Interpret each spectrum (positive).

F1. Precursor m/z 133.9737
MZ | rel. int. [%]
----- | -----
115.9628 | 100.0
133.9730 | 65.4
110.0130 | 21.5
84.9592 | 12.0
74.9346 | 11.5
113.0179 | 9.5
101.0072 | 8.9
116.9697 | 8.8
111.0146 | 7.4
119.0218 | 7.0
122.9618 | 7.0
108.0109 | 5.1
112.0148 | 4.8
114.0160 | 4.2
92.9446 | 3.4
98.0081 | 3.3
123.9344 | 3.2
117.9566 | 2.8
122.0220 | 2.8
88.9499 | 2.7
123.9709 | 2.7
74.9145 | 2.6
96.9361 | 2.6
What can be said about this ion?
Reads as inorganic or metal-containing ion. Elutes at 14.8 min.

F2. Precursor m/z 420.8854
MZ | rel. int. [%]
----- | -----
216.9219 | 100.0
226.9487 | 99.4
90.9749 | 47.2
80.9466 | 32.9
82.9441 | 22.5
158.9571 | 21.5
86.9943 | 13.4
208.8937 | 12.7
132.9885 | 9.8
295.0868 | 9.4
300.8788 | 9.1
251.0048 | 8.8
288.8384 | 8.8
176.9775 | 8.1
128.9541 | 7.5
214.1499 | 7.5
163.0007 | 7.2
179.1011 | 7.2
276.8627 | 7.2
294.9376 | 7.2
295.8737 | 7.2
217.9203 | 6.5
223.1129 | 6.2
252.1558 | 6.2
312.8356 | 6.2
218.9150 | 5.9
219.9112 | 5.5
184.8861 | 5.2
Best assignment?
Reads as inorganic or metal-containing ion. This scan alone may not settle the call. Elutes at 14.6 min.

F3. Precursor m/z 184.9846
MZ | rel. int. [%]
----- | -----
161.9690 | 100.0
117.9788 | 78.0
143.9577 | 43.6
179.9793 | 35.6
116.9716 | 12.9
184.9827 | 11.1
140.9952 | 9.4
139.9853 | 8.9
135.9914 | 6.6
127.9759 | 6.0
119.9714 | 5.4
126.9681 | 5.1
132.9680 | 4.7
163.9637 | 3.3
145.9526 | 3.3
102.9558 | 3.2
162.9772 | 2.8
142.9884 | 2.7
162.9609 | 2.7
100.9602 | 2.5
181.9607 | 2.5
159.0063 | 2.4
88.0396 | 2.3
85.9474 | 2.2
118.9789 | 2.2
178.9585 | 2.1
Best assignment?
Reads as inorganic or metal-containing ion. Elutes at 14.8 min.

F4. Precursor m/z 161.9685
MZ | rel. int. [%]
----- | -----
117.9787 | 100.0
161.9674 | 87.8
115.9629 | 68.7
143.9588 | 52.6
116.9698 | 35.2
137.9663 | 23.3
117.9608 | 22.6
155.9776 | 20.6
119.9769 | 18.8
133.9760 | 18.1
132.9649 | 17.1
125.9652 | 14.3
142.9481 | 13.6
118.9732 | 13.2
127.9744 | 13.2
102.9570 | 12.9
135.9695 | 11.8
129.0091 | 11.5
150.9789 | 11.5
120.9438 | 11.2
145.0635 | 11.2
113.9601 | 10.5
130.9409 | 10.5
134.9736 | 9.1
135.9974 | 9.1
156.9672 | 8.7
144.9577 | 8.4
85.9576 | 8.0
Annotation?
Reads as inorganic or metal-containing ion. This scan alone may not settle the call. Elutes at 14.8 min.

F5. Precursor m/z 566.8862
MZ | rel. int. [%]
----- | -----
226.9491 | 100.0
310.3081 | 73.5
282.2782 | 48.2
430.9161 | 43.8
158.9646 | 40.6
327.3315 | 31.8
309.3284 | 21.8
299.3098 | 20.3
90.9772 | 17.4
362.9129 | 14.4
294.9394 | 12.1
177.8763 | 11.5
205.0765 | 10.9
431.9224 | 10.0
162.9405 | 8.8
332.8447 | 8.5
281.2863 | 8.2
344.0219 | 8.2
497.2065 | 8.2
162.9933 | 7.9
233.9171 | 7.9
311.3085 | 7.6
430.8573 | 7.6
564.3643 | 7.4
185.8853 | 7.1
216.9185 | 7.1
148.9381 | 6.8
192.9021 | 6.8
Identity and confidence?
Reads as inorganic or metal-containing ion. This scan alone may not settle the call. Elutes at 14.4 min.

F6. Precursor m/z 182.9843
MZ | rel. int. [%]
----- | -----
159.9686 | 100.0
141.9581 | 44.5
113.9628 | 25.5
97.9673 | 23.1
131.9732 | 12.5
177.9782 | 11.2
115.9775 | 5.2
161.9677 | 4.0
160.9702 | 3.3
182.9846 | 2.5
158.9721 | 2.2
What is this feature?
Reads as inorganic or metal-containing ion. Elutes at 14.8 min.

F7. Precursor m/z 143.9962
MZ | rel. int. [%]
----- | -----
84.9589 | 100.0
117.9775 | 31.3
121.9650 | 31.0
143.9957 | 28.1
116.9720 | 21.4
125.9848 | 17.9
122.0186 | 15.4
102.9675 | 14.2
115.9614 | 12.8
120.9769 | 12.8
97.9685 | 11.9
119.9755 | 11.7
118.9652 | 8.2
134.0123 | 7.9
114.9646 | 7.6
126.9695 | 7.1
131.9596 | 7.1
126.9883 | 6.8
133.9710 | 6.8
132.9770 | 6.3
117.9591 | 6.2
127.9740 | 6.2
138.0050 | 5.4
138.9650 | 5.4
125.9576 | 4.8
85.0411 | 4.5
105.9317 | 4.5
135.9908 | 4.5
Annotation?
Reads as inorganic or metal-containing ion. Elutes at 14.8 min.

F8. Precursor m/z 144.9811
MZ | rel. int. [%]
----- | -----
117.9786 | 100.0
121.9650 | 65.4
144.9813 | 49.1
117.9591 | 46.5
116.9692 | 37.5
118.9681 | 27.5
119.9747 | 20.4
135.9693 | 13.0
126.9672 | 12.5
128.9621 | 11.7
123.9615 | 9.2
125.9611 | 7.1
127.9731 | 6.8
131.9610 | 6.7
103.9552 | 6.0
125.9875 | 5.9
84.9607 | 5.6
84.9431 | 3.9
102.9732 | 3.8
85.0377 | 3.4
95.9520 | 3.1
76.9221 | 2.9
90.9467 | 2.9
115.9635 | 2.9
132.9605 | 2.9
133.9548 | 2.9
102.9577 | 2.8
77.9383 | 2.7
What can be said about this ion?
Reads as inorganic or metal-containing ion. Elutes at 14.8 min.

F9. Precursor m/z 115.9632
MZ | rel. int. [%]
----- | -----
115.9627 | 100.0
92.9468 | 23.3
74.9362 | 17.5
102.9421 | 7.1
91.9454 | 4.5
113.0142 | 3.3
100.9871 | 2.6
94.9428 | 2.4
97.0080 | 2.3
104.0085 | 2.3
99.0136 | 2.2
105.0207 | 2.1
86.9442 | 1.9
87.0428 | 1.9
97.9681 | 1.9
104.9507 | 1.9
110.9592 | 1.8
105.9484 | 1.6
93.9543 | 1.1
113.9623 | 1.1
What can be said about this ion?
Reads as inorganic or metal-containing ion. Elutes at 14.8 min.

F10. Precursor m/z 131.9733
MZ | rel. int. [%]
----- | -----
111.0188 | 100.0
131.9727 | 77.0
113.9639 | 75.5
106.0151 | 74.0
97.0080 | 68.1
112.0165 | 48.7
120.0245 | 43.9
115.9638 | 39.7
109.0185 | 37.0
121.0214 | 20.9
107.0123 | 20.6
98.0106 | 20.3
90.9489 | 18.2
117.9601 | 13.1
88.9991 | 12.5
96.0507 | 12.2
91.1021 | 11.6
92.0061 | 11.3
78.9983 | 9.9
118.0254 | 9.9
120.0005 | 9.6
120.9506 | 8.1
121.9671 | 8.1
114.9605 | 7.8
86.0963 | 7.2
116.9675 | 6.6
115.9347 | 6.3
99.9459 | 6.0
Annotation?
Likely iron adduct ion: FeC2H6NO2+. This scan alone may not settle the call. Elutes at 14.8 min.

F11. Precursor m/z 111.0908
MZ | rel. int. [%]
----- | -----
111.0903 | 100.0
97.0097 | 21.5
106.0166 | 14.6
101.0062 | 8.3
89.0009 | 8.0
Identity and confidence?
Tentative composition C6H11N2+. This scan alone may not settle the call. Elutes at 14.6 min.

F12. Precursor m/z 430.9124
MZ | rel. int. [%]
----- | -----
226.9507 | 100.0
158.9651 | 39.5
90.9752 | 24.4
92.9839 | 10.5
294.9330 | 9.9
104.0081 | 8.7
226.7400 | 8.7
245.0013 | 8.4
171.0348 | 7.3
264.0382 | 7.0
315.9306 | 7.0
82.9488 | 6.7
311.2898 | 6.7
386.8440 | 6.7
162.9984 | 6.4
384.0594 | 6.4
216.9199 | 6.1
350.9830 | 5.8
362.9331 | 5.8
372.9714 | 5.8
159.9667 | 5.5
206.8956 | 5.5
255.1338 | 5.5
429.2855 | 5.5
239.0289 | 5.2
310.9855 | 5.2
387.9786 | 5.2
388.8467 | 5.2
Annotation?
Reads as inorganic or metal-containing ion. This scan alone may not settle the call. Elutes at 14.4 min.

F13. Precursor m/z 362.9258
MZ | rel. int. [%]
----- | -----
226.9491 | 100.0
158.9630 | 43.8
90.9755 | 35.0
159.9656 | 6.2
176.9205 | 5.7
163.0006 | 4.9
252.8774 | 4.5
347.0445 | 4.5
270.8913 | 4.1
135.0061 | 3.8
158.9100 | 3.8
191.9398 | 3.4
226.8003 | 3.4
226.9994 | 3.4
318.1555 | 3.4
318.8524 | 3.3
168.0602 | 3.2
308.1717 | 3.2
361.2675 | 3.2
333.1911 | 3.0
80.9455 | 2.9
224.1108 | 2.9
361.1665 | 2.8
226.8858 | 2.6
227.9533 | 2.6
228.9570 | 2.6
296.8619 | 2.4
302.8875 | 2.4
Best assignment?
Reads as inorganic or metal-containing ion. Elutes at 14.6 min.

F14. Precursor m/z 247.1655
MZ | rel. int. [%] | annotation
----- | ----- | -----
124.0857 | 100.0 | C6H10N3+
206.1342 | 11.9 | 
165.0846 | 9.2 | 
165.1138 | 6.9 | C8H13N4+ (loss of C4H6N2)
122.9803 | 6.3 | 
208.0736 | 6.3 | 
174.0975 | 6.1 | 
177.9873 | 5.8 | 
204.9760 | 5.5 | 
229.1161 | 5.3 | 
120.9788 | 5.0 | 
146.9898 | 4.7 | 
193.1101 | 3.7 | 
188.0775 | 3.4 | 
Identity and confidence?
Tentative composition C12H19N6+. This scan alone may not settle the call. Elutes at 14.5 min.

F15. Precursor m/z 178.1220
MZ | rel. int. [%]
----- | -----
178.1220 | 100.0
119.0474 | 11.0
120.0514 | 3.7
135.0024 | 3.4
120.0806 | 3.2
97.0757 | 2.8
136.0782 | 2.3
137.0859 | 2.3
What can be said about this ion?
Ion C11H16NO+, likely [M+H]+ of C11H15NO; structure open. Elutes at 14.6 min.

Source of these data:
Organism: Mus musculus
MS platform: maXis
Health: autism spectrum disorder model
Project: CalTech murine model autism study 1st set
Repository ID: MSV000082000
